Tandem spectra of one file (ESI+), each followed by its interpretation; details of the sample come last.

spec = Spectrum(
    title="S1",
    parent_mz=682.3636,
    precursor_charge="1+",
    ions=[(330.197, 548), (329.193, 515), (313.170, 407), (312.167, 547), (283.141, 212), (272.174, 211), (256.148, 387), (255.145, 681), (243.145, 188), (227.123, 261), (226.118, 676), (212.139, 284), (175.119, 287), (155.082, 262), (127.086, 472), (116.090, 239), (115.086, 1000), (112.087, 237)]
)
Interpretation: Ion formula probably C28H48N11O9+. This ion alone may not settle the call. Retention time: 68 s.
Peak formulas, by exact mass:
  112.087 C5H10N3+
  115.086 C5H11N2O+
  175.119 C6H15N4O2+
  212.139 C10H18N3O2+
  226.118 C10H16N3O3+
  243.145 C10H19N4O3+
  330.197 C22H24N3+

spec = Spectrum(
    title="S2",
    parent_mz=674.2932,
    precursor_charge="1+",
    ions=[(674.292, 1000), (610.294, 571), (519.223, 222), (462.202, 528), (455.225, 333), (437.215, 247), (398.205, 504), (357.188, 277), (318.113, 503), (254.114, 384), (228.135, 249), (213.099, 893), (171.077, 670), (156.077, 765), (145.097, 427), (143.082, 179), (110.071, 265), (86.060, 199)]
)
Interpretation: By mass alone: 171.077 C7H11N2O3+, 156.077 C6H10N3O2+, 145.097 C6H13N2O2+, 143.082 C6H11N2O2+, 110.071 C5H8N3+, 86.060 C4H8NO+. Possible markers: 110.071 (histidine immonium). Formula: undetermined. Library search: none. Retention time: 70 s.

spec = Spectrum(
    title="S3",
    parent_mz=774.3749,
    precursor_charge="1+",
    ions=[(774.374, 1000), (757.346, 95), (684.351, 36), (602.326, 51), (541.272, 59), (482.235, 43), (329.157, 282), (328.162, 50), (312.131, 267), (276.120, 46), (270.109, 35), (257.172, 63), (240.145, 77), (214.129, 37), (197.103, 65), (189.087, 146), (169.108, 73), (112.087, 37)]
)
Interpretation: Precursor loses NH3 to 757.346. By mass alone: 169.108 C7H13N4O+, 112.087 C5H10N3+. Formula: undetermined. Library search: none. Retention time: 73 s.

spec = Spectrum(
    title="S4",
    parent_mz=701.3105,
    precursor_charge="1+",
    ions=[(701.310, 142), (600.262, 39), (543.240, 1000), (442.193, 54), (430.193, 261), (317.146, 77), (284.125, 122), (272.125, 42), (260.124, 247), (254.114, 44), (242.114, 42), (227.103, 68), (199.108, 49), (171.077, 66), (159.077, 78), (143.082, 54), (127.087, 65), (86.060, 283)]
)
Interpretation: By mass alone: 171.077 C7H11N2O3+, 159.077 C6H11N2O3+, 143.082 C6H11N2O2+, 86.060 C4H8NO+. Formula candidates: C28H45N8O13+ (score 0.15, explains 100%). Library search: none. Retention time: 70 s.

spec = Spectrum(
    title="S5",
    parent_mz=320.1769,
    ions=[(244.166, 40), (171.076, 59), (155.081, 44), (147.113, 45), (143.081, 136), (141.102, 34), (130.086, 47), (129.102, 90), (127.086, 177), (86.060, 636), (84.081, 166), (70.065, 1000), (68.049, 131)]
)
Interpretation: By mass alone: 171.076 C7H11N2O3+, 143.081 C6H11N2O2+, 129.102 C6H13N2O+, 86.060 C4H8NO+, 84.081 C5H10N+, 70.065 C4H8N+, 68.049 C4H6N+. Possible markers: 84.081 (lysine or pipecolate immonium), 70.065 (proline immonium). Formula candidates: C18H27NO2P+ (score 0.16, explains 50%). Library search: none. Retention time: 65 s.

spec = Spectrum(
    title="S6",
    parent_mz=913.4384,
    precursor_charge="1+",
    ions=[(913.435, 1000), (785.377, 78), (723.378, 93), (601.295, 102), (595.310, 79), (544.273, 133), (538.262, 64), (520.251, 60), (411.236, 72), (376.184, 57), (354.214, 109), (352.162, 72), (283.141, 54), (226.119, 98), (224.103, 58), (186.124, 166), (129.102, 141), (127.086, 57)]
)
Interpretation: Formula: undetermined. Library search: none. Retention time: 70 s.

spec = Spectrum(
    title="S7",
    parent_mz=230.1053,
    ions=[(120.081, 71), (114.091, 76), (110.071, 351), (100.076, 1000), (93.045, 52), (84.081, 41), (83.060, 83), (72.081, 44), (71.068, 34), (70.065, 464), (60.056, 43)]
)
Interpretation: By mass alone: 120.081 C8H10N+, 114.091 C6H12NO+, 110.071 C5H8N3+, 100.076 C5H10NO+, 93.045 C5H5N2+, 83.060 C4H7N2+, 70.065 C4H8N+. Possible markers: 110.071 (histidine immonium), 70.065 (proline immonium). Formula: undetermined. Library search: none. Retention time: 64 s.

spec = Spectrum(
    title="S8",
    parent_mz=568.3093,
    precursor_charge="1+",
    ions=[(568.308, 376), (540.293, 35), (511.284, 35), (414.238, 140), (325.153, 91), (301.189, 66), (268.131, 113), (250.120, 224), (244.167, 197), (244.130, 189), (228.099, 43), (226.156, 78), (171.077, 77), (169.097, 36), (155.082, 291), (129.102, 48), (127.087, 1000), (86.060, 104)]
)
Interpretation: By mass alone: 171.077 C7H11N2O3+, 86.060 C4H8NO+. Formula: undetermined. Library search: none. Retention time: 66 s.

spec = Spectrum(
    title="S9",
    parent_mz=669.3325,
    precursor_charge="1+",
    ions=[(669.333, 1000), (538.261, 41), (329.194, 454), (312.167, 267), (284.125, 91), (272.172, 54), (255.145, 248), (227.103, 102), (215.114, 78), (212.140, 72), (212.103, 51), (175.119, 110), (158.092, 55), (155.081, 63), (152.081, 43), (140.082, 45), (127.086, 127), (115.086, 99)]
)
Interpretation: By mass alone: 158.092 C6H12N3O2+, 152.081 C7H10N3O+, 140.082 C6H10N3O+, 115.086 C5H11N2O+. Formula candidates: C35H49N4O7S+ (score 0.12, explains 96%). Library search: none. Retention time: 69 s.

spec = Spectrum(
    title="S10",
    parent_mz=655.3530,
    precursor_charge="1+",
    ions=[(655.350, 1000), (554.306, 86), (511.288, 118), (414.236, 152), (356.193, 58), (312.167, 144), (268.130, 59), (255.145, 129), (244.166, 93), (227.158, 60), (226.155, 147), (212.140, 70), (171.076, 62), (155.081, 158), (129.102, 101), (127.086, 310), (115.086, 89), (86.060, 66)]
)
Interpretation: By mass alone: 171.076 C7H11N2O3+, 115.086 C5H11N2O+, 86.060 C4H8NO+. Formula: undetermined. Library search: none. Retention time: 73 s.

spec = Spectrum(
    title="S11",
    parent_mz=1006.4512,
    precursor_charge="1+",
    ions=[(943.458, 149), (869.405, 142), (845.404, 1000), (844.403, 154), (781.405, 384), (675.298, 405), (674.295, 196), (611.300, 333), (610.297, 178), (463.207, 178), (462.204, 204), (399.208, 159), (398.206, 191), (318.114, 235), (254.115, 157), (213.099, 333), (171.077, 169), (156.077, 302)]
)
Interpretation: By mass alone: 171.077 C7H11N2O3+, 156.077 C6H10N3O2+. Formula: undetermined. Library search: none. Retention time: 68 s.

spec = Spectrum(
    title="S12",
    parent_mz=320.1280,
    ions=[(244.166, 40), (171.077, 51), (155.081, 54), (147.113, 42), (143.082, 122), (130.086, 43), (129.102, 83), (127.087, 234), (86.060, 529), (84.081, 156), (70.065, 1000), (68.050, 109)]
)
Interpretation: C12H22N3O5S+; most likely C12H21N3O5S as [M+H]+. No structure assigned. Class: Carboxylic acids and derivatives. Retention time: 64 s.
Ranked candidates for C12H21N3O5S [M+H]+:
  Pro-Thr-Cys, CC(O)C(NC(=O)C1CCCN1)C(=O)NC(CS)C(=O)O 0.08
  CS(=O)CCC(NC(=O)C1CCCN1C(=O)CN)C(=O)O (in silico) 0.04
  Pro-Cys-Thr, CC(O)C(NC(=O)C(CS)NC(=O)C1CCCN1)C(=O)O 0.03
  none of these 0.85
Peak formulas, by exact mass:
  68.050 C4H6N+
  70.065 C4H8N+
  84.081 C5H10N+
  86.060 C4H8NO+
  129.102 C6H13N2O+ (C6H9NO4S lost)
  130.086 C6H12NO2+ (C6H10N2O3S lost)
  143.082 C6H11N2O2+ (C6H11NO3S lost)
  147.113 C6H15N2O2+ (C6H7NO3S lost)
  171.077 C7H11N2O3+ (C5H11NO2S lost)

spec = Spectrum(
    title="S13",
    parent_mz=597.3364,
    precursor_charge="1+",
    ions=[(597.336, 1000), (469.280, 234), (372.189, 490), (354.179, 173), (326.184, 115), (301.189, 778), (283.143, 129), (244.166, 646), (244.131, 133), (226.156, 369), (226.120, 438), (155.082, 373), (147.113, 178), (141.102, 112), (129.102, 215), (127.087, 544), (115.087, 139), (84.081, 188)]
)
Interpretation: By mass alone: 147.113 C6H15N2O2+, 129.102 C6H13N2O+, 115.087 C5H11N2O+, 84.081 C5H10N+. Possible markers: 84.081 (lysine or pipecolate immonium). Formula: undetermined. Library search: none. Retention time: 67 s.

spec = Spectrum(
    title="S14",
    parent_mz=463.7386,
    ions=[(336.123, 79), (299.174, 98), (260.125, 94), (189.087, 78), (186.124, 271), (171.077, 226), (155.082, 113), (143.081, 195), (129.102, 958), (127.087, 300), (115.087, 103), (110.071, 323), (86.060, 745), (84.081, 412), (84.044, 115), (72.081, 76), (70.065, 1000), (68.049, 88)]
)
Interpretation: By mass alone: 171.077 C7H11N2O3+, 143.081 C6H11N2O2+, 129.102 C6H13N2O+, 115.087 C5H11N2O+, 110.071 C5H8N3+, 86.060 C4H8NO+, 84.081 C5H10N+, 84.044 C4H6NO+, 72.081 C4H10N+, 70.065 C4H8N+, 68.049 C4H6N+. Possible markers: 110.071 (histidine immonium), 84.081 (lysine or pipecolate immonium), 70.065 (proline immonium). Formula: undetermined. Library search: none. Retention time: 63 s.

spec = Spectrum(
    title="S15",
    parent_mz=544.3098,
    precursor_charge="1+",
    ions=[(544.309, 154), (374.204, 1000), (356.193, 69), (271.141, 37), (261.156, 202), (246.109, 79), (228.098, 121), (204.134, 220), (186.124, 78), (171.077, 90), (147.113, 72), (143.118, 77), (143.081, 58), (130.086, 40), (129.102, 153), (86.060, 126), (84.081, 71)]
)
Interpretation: Ion formula probably C23H42N7O8+. Retention time: 70 s.
Peak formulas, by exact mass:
  84.081 C5H10N+
  86.060 C4H8NO+
  129.102 C6H13N2O+
  143.081 C6H11N2O2+
  143.118 C7H15N2O+
  147.113 C6H15N2O2+
  171.077 C7H11N2O3+
  186.124 C8H16N3O2+
  204.134 C8H18N3O3+
  228.098 C9H14N3O4+
  246.109 C9H16N3O5+
  261.156 C10H21N4O4+
  356.193 C15H26N5O5+ (C8H16N2O3 lost)
  374.204 C15H28N5O6+ (C8H14N2O2 lost)
  544.309 C23H42N7O8+ (precursor)

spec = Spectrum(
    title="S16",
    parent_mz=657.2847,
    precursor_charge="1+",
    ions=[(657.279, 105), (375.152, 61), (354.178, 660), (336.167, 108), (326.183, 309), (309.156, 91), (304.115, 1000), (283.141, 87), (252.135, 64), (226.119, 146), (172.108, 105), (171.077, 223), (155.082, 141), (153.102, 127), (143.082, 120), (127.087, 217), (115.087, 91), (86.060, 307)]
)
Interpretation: By mass alone: 171.077 C7H11N2O3+, 153.102 C8H13N2O+, 143.082 C6H11N2O2+, 115.087 C5H11N2O+, 86.060 C4H8NO+. Formula: undetermined. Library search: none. Retention time: 71 s.

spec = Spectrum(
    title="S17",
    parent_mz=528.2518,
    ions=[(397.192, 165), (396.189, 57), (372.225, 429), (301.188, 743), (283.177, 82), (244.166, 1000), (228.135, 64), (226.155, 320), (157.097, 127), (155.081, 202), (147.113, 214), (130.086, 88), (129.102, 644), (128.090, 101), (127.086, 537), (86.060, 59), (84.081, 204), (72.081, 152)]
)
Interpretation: Ion formula probably C22H35N6O9+. The selected precursor is its M+1 isotope peak. Retention time: 71 s.

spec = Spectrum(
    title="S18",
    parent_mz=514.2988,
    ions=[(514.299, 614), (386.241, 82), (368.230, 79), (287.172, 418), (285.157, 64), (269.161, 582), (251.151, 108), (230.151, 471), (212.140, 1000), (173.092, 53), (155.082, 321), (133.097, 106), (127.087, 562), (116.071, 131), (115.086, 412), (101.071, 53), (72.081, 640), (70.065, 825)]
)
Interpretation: Ion formula probably C22H40N7O7+. Retention time: 68 s.
Peak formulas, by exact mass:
  70.065 C4H8N+
  72.081 C4H10N+
  101.071 C4H9N2O+
  115.086 C5H11N2O+
  116.071 C5H10NO2+
  133.097 C5H13N2O2+
  173.092 C7H13N2O3+
  212.140 C10H18N3O2+
  230.151 C10H20N3O3+
  251.151 C12H19N4O2+
  269.161 C12H21N4O3+
  285.157 C12H21N4O4+
  287.172 C12H23N4O4+
  368.230 C17H30N5O4+ (C5H10N2O3 lost)
  514.299 C22H40N7O7+ (precursor)

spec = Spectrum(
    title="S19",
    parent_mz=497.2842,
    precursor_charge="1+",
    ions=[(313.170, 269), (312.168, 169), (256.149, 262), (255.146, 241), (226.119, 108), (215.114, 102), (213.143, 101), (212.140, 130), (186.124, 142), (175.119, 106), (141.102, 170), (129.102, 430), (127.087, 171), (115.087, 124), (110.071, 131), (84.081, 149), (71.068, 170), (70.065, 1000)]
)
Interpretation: Tentatively Enterostatin, CC(N)C(=O)N1CCCC1C(=O)NCC(=O)N1CCCC1C(=O)NC(CCCNC(=N)N)C(=O)O or a related isomer (C21H36N8O6, [M+H]+). Class: Polypeptides. Retention time: 65 s.
Ranked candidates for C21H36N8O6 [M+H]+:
  Enterostatin, CC(N)C(=O)N1CCCC1C(=O)NCC(=O)N1CCCC1C(=O)NC(CCCNC(=N)N)C(=O)O 0.65
  none of these 0.35
Peak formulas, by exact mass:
  70.065 C4H8N+
  84.081 C5H10N+
  110.071 C5H8N3+
  115.087 C5H11N2O+
  129.102 C6H13N2O+
  141.102 C7H13N2O+
  175.119 C6H15N4O2+
  186.124 C8H16N3O2+
  212.140 C10H18N3O2+
  215.114 C8H15N4O3+
  226.119 C10H16N3O3+
  255.146 C11H19N4O3+
  312.168 C13H22N5O4+ (C8H15N3O2 lost)

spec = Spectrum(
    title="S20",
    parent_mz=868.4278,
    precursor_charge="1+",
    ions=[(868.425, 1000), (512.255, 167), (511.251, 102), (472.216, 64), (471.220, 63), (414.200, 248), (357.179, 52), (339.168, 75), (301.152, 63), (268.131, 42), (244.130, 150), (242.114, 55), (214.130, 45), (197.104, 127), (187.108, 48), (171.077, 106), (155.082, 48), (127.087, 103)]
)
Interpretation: By mass alone: 171.077 C7H11N2O3+. Formula: undetermined. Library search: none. Retention time: 67 s.

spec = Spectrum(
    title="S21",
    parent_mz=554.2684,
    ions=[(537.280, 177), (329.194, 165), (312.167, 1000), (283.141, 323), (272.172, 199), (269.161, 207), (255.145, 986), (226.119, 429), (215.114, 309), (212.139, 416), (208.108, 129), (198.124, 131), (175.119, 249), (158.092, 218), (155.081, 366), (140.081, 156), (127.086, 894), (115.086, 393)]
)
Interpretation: By mass alone: 158.092 C6H12N3O2+, 140.081 C6H10N3O+, 115.086 C5H11N2O+. Formula: undetermined. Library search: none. Retention time: 68 s.

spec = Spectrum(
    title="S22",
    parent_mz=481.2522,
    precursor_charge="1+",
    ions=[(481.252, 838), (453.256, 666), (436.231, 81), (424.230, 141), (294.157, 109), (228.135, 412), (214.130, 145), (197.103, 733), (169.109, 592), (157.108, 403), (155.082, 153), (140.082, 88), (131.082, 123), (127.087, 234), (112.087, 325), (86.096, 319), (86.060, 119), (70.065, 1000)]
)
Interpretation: Precursor loses CO to 453.256. By mass alone: 169.109 C7H13N4O+, 157.108 C6H13N4O+, 140.082 C6H10N3O+, 131.082 C5H11N2O2+, 112.087 C5H10N3+, 86.096 C5H12N+, 86.060 C4H8NO+, 70.065 C4H8N+. Possible markers: 86.096 (leucine or isoleucine immonium), 70.065 (proline immonium). Formula: undetermined. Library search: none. Retention time: 69 s.

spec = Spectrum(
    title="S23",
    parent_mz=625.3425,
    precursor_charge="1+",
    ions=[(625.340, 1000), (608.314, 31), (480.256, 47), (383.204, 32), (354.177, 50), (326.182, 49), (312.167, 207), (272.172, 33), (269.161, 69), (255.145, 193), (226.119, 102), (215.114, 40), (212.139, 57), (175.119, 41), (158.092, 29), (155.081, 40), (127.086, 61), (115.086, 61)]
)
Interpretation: Precursor loses NH3 to 608.314. By mass alone: 158.092 C6H12N3O2+, 115.086 C5H11N2O+. Formula candidates: C30H49N4O10+ (score 0.16, explains 92%). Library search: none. Retention time: 70 s.

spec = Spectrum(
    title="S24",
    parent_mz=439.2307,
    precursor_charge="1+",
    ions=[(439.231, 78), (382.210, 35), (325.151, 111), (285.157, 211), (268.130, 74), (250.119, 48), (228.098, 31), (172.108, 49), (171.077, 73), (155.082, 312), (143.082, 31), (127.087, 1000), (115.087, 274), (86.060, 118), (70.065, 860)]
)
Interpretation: By mass alone: 171.077 C7H11N2O3+, 115.087 C5H11N2O+, 86.060 C4H8NO+, 70.065 C4H8N+. Possible markers: 70.065 (proline immonium). Formula candidates: C19H31N6O6+ (score 0.30, explains 100%). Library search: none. Retention time: 71 s.

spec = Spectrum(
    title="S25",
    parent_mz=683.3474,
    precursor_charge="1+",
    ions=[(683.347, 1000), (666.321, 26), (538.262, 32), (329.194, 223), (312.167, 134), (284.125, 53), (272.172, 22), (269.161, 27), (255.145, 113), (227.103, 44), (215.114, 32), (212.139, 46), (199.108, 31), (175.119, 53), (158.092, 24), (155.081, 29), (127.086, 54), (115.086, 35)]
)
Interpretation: Precursor loses NH3 to 666.321. By mass alone: 158.092 C6H12N3O2+, 115.086 C5H11N2O+. Formula: undetermined. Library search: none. Retention time: 73 s.

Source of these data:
Source: Burkholderia
Mass spectrometer: Orbitrap ID-X
Sample metadata: medium: 2S4G; method: Orbitrap ID-X LC-MS/MS; extract: XAD resin
Study: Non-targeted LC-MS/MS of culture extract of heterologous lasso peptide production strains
